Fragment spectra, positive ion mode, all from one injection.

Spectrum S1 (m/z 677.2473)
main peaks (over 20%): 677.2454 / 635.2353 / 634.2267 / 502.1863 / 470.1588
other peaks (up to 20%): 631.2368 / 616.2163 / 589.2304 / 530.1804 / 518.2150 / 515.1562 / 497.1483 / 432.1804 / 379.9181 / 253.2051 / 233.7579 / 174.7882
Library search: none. Formula candidates: C37H38N2NaO9+ (82% of fragment height); C34H42KN2O10+ (86% of fragment height). Losses from the precursor: C2H2O to 635.2353. Elutes at 251 s.

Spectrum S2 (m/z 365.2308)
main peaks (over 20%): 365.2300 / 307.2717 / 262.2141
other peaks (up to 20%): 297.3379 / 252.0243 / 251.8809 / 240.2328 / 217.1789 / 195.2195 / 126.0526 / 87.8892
Tentative composition C19H34NaO5+. Another ion of the same compound would help confirm this. Elutes at 253 s.

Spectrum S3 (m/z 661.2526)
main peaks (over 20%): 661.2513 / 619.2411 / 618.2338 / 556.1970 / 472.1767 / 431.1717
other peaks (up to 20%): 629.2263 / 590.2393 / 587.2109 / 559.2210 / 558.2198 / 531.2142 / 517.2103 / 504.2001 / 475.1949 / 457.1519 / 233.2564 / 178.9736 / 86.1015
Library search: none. Formula: undetermined. Losses from the precursor: CH4O to 629.2263, C2H2O to 619.2411. Elutes at 260 s.

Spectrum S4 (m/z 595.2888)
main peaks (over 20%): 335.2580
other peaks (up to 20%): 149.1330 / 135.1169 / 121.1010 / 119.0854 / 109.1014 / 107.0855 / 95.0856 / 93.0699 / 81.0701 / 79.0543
Probably LPI 18:3, C27H47O12P, as [M+H]+. Elutes at 276 s.
Assigned peaks: m/z 335.2580 C21H35O3+ | m/z 135.1169 C10H15+ | m/z 121.1010 C9H13+ | m/z 119.0854 C9H11+ | m/z 109.1014 C8H13+ | m/z 95.0856 C7H11+ | m/z 93.0699 C7H9+ | m/z 81.0701 C6H9+ | m/z 79.0543 C6H7+

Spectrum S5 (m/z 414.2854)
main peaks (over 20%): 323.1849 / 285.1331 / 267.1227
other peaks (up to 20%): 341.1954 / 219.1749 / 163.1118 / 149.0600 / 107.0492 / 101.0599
Composition C22H40NO6+; not identified further. Much of the strong signal is not assigned to this ion. Elutes at 276 s.

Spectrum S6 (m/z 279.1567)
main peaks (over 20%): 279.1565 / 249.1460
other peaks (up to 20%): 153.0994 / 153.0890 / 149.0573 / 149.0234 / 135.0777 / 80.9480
Likely formula C14H24O4 ([M+Na]+, ion C14H24NaO4+). Elutes at 278 s.
Assigned peaks: m/z 279.1565 precursor | m/z 249.1460 C13H22NaO3+ (CH2O lost) | m/z 153.0890 C7H14NaO2+ | m/z 149.0573 C7H10NaO2+ | m/z 135.0777 C7H12NaO+

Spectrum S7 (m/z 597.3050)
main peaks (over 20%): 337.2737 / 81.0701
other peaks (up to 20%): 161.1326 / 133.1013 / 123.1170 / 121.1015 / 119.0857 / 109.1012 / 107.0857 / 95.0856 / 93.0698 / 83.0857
Tentatively the lipid LPI 18:2 (C27H49O12P, [M+H]+). Elutes at 287 s.
Assigned peaks: m/z 337.2737 C21H37O3+ | m/z 133.1013 C10H13+ | m/z 123.1170 C9H15+ | m/z 121.1015 C9H13+ | m/z 119.0857 C9H11+ | m/z 109.1012 C8H13+ | m/z 107.0857 C8H11+ | m/z 95.0856 C7H11+ | m/z 93.0698 C7H9+ | m/z 83.0857 C6H11+ | m/z 81.0701 C6H9+

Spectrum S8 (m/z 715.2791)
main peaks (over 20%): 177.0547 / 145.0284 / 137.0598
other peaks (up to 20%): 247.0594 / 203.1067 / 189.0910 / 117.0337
Tentative composition C40H43O12+. Class: Dibenzylbutane lignans. Elutes at 291 s.
Assigned peaks: m/z 247.0594 C13H11O5+ | m/z 203.1067 C13H15O2+ | m/z 189.0910 C12H13O2+ | m/z 177.0547 C10H9O3+ | m/z 145.0284 C9H5O2+ | m/z 137.0598 C8H9O2+ | m/z 117.0337 C8H5O+

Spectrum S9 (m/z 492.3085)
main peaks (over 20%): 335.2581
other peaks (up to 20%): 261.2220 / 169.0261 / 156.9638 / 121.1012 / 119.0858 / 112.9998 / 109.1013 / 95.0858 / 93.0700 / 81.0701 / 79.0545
Tentative composition C24H47NO7P+. Elutes at 301 s.
Assigned peaks: m/z 335.2581 C21H35O3+ | m/z 261.2220 C18H29O+ | m/z 169.0261 C4H10O5P+ | m/z 121.1012 C9H13+ | m/z 112.9998 CH6O4P+ | m/z 109.1013 C8H13+ | m/z 95.0858 C7H11+ | m/z 93.0700 C7H9+ | m/z 81.0701 C6H9+ | m/z 79.0545 C6H7+

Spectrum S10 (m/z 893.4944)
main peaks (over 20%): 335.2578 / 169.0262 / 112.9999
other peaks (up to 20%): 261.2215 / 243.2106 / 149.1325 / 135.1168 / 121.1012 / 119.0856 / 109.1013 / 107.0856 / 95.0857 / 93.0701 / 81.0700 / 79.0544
Tentative composition C44H79O14P2+. Elutes at 301 s.
Assigned peaks: m/z 335.2578 C21H35O3+ | m/z 261.2215 C18H29O+ | m/z 243.2106 C18H27+ | m/z 169.0262 C4H10O5P+ | m/z 135.1168 C10H15+ | m/z 121.1012 C9H13+ | m/z 112.9999 CH6O4P+ | m/z 109.1013 C8H13+ | m/z 107.0856 C8H11+ | m/z 95.0857 C7H11+ | m/z 93.0701 C7H9+ | m/z 81.0700 C6H9+ | m/z 79.0544 C6H7+
Ranked candidates for C22H39O7P [2M+H]+: CCC=CCC=CCC=CCCCCCCCC(=O)OCC(O)COP(=O)(O)OC (in silico) 0.10 | CCC=CCC=CCC=CCCCCCCCC(=O)OC(CO)COP(=O)(O)OC (in silico) 0.05 | none of these 0.85

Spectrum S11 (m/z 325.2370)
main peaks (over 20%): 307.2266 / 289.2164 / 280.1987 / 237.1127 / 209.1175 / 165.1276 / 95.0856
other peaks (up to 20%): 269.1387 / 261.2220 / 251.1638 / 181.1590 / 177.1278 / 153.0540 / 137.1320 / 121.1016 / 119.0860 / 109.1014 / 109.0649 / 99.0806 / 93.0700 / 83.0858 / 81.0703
Likely formula C19H32O4 ([M+H]+, ion C19H33O4+). Elutes at 307 s.
Assigned peaks: m/z 307.2266 C19H31O3+ (H2O lost) | m/z 289.2164 C19H29O2+ (2 H2O lost) | m/z 261.2220 C18H29O+ (CH2O2 + H2O lost) | m/z 251.1638 C15H23O3+ (C4H10O lost) | m/z 209.1175 C12H17O3+ | m/z 181.1590 C12H21O+ | m/z 177.1278 C12H17O+ | m/z 165.1276 C11H17O+ | m/z 153.0540 C8H9O3+ | m/z 137.1320 C10H17+ | m/z 121.1016 C9H13+ | m/z 119.0860 C9H11+ | m/z 109.1014 C8H13+ | m/z 109.0649 C7H9O+ | m/z 99.0806 C6H11O+ | m/z 95.0856 C7H11+ | m/z 93.0700 C7H9+ | m/z 83.0858 C6H11+ | m/z 81.0703 C6H9+

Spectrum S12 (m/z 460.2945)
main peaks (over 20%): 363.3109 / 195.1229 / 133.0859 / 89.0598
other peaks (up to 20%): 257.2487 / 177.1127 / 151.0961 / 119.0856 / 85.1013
Likely CCCCCCCCCCCCOCCOCCOCCOCCOS(=O)(=O)O or a close isomer (C20H42O8S, [M+NH4]+). Elutes at 310 s.
Assigned peaks: m/z 363.3109 C20H43O5+ (H3NO3S lost) | m/z 195.1229 C8H19O5+ | m/z 177.1127 C8H17O4+ | m/z 133.0859 C6H13O3+ | m/z 119.0856 C9H11+ | m/z 89.0598 C4H9O2+ | m/z 85.1013 C6H13+
Ranked candidates for C20H42O8S [M+NH4]+: CCCCCCCCCCCCOCCOCCOCCOCCOS(=O)(=O)O 0.75 | none of these 0.25

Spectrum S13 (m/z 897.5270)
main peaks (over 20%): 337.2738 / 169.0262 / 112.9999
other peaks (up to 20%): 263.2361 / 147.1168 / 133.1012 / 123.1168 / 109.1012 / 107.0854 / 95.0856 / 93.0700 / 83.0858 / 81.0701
Likely formula C22H41O7P ([2M+H]+, ion C44H83O14P2+). Another ion of the same compound would help confirm this. Elutes at 311 s.
Assigned peaks: m/z 337.2738 C21H37O3+ | m/z 263.2361 C18H31O+ | m/z 169.0262 C4H10O5P+ | m/z 112.9999 CH6O4P+ | m/z 109.1012 C8H13+ | m/z 95.0856 C7H11+ | m/z 93.0700 C7H9+ | m/z 83.0858 C6H11+ | m/z 81.0701 C6H9+

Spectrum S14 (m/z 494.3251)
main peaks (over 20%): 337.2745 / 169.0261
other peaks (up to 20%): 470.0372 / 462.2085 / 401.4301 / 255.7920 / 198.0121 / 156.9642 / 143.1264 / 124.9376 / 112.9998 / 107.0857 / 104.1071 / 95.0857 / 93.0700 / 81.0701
Tentative composition C24H49NO7P+. Class: Glycerophospholipids. Elutes at 311 s.
Assigned peaks: m/z 337.2745 C21H37O3+ | m/z 169.0261 C4H10O5P+ | m/z 112.9998 CH6O4P+ | m/z 107.0857 C8H11+ | m/z 104.1071 C5H14NO+ | m/z 95.0857 C7H11+ | m/z 93.0700 C7H9+ | m/z 81.0701 C6H9+

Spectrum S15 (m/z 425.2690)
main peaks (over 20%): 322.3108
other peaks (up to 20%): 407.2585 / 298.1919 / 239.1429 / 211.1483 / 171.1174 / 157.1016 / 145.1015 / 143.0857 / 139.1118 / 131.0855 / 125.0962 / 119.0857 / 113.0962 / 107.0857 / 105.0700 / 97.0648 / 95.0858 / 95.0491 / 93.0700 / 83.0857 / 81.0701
Composition C27H37O4+; not identified further. Much of the strong signal is not assigned to this ion. Elutes at 313 s.

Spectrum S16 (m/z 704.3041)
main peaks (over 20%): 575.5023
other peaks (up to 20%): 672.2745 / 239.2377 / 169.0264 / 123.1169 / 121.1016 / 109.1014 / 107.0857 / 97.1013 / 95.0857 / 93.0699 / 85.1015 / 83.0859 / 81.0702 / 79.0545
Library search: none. Formula: undetermined. By mass alone: 123.1169 C9H15+, 109.1014 C8H13+, 107.0857 C8H11+, 95.0857 C7H11+, 93.0699 C7H9+, 85.1015 C6H13+, 83.0859 C6H11+, 81.0702 C6H9+. Elutes at 313 s.

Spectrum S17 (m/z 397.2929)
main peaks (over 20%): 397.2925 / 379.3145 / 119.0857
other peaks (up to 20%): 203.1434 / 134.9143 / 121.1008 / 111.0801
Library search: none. Formula: undetermined. By mass alone: 121.1008 C9H13+, 119.0857 C9H11+. Elutes at 314 s.

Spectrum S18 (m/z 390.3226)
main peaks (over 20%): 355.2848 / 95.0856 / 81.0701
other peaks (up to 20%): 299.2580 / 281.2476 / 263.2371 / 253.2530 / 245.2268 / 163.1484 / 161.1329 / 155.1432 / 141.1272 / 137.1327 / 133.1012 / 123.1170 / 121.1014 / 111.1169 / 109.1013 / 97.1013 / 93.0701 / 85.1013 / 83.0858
Probably MG 18:1;O, C21H40O5, as [M+NH4]+. Elutes at 320 s.
Assigned peaks: m/z 355.2848 C21H39O4+ (H2O + NH3 lost) | m/z 299.2580 C18H35O3+ (C3H9NO2 lost) | m/z 281.2476 C18H33O2+ | m/z 263.2371 C18H31O+ | m/z 253.2530 C17H33O+ | m/z 245.2268 C18H29+ | m/z 163.1484 C12H19+ | m/z 161.1329 C12H17+ | m/z 155.1432 C10H19O+ | m/z 137.1327 C10H17+ | m/z 133.1012 C10H13+ | m/z 123.1170 C9H15+ | m/z 121.1014 C9H13+ | m/z 111.1169 C8H15+ | m/z 109.1013 C8H13+ | m/z 97.1013 C7H13+ | m/z 95.0856 C7H11+ | m/z 93.0701 C7H9+ | m/z 85.1013 C6H13+ | m/z 83.0858 C6H11+ | m/z 81.0701 C6H9+

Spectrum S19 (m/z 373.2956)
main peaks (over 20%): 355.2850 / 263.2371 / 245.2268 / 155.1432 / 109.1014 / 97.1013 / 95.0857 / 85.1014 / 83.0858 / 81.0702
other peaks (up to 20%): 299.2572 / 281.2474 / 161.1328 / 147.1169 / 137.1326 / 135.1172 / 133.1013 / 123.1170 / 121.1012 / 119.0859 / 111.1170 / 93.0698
Tentatively the lipid MG 18:1;O (C21H40O5, [M+H]+). Elutes at 320 s.
Assigned peaks: m/z 355.2850 C21H39O4+ (H2O lost) | m/z 299.2572 C18H35O3+ (C3H6O2 lost) | m/z 281.2474 C18H33O2+ (C3H8O3 lost) | m/z 263.2371 C18H31O+ | m/z 245.2268 C18H29+ | m/z 161.1328 C12H17+ | m/z 155.1432 C10H19O+ | m/z 147.1169 C11H15+ | m/z 137.1326 C10H17+ | m/z 135.1172 C10H15+ | m/z 133.1013 C10H13+ | m/z 123.1170 C9H15+ | m/z 121.1012 C9H13+ | m/z 119.0859 C9H11+ | m/z 111.1170 C8H15+ | m/z 109.1014 C8H13+ | m/z 97.1013 C7H13+ | m/z 95.0857 C7H11+ | m/z 93.0698 C7H9+ | m/z 85.1014 C6H13+ | m/z 83.0858 C6H11+ | m/z 81.0702 C6H9+

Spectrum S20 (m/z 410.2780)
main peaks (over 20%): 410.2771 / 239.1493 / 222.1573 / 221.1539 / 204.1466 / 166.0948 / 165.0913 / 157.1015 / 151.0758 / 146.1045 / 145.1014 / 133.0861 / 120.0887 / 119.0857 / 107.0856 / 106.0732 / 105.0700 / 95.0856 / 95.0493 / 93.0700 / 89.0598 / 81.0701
Likely formula C27H36O3 ([M+H]+, ion C27H37O3+). The selected precursor is its M+1 isotope peak. Elutes at 320 s.

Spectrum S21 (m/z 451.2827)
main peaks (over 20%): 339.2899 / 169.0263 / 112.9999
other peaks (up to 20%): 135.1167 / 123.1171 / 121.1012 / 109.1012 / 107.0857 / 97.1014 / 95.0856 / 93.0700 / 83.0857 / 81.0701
[M+H]+ of C22H43O7P; a weak lead is CCCCCCCCC=CCCCCCCCC(=O)OCC(O)COP(=O)(O)OC or something close to it. Elutes at 322 s.
Assigned peaks: m/z 339.2899 C21H39O3+ | m/z 169.0263 C4H10O5P+ | m/z 135.1167 C10H15+ | m/z 121.1012 C9H13+ | m/z 112.9999 CH6O4P+ | m/z 109.1012 C8H13+ | m/z 107.0857 C8H11+ | m/z 97.1014 C7H13+ | m/z 95.0856 C7H11+ | m/z 93.0700 C7H9+ | m/z 83.0857 C6H11+ | m/z 81.0701 C6H9+
Ranked candidates for C22H43O7P [M+H]+: CCCCCCCCC=CCCCCCCCC(=O)OCC(O)COP(=O)(O)OC 0.63 | CCCCCCCCC=CCCCCCCCC(=O)OC(CO)COP(=O)(O)OC 0.08 | none of these 0.29

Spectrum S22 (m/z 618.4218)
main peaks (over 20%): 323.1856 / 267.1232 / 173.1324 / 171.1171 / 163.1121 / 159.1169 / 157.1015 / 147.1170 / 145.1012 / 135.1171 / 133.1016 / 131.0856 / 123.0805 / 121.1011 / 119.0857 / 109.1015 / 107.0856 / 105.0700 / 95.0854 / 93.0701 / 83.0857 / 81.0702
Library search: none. Formula candidates: C32H60NO10+ (100% of fragment height). The first would be C32H56O10 as [M+NH4]+. If C32H60NO10+: peaks explained: 323.1856 C18H27O5+, 267.1232 C14H19O5+, 173.1324 C13H17+, 171.1171 C13H15+, 163.1121 C11H15O+, 159.1169 C12H15+, 157.1015 C12H13+, 147.1170 C11H15+, 145.1012 C11H13+, 135.1171 C10H15+, 133.1016 C10H13+, 131.0856 C10H11+, 123.0805 C8H11O+, 121.1011 C9H13+, 119.0857 C9H11+, 109.1015 C8H13+, 107.0856 C8H11+, 105.0700 C8H9+, 95.0854 C7H11+, 93.0701 C7H9+, 83.0857 C6H11+, 81.0702 C6H9+. Elutes at 322 s.

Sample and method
Organism or sample type: Cucumis melo
MS platform: Q Exactive
Study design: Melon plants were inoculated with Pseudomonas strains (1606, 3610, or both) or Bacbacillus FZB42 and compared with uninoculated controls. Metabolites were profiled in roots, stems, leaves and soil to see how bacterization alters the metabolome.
This injection: material: stem 1; treatment: uninoculated control
Project: bacterized plants
Tags: Bacterized plants
